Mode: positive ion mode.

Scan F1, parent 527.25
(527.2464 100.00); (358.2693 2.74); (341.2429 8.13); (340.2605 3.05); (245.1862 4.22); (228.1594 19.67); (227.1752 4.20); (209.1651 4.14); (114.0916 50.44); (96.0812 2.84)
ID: By mass alone: 114.0916 C6H12NO+, 96.0812 C6H10N+. No confident formula. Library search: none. Retention time: 2.3 min.

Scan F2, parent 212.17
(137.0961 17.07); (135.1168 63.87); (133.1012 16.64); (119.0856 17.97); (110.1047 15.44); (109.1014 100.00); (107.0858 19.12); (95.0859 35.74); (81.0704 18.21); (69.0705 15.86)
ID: No confident formula. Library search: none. Retention time: 2.3 min.

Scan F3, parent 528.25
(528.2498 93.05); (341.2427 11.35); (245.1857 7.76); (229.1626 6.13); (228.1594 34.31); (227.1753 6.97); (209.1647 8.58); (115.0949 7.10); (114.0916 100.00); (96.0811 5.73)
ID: By mass alone: 114.0916 C6H12NO+, 96.0811 C6H10N+. No confident formula. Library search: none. Retention time: 2.3 min.

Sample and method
Source: Euphorbiaceae
Mass spectrometer: Q-Exactive Plus
Preparation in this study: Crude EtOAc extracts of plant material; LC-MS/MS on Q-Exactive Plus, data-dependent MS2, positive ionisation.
Method: Q-Exactive Plus, ddMS2, positive mode
Setting: New Caledonia
Extract: ethyl acetate
Material: plant crude extract
Dataset: New Caledonian Euphorbiaceae part2
